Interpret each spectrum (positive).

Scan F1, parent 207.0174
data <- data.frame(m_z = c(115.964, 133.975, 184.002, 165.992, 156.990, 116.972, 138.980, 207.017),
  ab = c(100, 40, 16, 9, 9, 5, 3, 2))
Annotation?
Likely inorganic or metal-containing ion. A better scan would help confirm this. RT 476 s.

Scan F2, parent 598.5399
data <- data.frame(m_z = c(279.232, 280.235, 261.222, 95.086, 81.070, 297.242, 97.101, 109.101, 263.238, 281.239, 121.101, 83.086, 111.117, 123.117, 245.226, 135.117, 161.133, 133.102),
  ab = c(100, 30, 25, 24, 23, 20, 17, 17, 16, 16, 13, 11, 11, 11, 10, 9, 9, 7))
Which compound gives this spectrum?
Likely formula C36H68O5 ([M+NH4]+, ion C36H72NO5+). Class: Glycerolipids. A better scan would help confirm this. RT 474 s.
Annotated peaks: 81.070 = C6H9+; 83.086 = C6H11+; 95.086 = C7H11+; 97.101 = C7H13+; 109.101 = C8H13+; 111.117 = C8H15+; 121.101 = C9H13+; 123.117 = C9H15+; 133.102 = C10H13+; 135.117 = C10H15+; 161.133 = C12H17+; 245.226 = C18H29+; 261.222 = C18H29O+; 263.238 = C18H31O+; 279.232 = C18H31O2+; 297.242 = C18H33O3+

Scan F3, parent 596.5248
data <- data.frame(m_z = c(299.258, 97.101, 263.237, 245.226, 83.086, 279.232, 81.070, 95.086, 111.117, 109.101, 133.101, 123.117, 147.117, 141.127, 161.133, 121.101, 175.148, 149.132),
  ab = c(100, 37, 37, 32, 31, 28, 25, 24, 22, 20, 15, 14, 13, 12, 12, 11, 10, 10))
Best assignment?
Likely formula C36H66O5 ([M+NH4]+, ion C36H70NO5+). RT 472 s.
Annotated peaks: 81.070 = C6H9+; 83.086 = C6H11+; 95.086 = C7H11+; 97.101 = C7H13+; 109.101 = C8H13+; 111.117 = C8H15+; 121.101 = C9H13+; 123.117 = C9H15+; 133.101 = C10H13+; 141.127 = C9H17O+; 147.117 = C11H15+; 149.132 = C11H17+; 161.133 = C12H17+; 175.148 = C13H19+; 245.226 = C18H29+; 263.237 = C18H31O+; 279.232 = C18H31O2+; 299.258 = C18H35O3+

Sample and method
Organism or sample type: Homo sapiens
Acquired on: Q Exactive
Study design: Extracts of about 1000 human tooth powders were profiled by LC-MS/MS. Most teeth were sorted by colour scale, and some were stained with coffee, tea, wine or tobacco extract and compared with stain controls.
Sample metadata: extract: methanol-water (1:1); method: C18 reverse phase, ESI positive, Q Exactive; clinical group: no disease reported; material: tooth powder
Project: phase2 1000 teeth
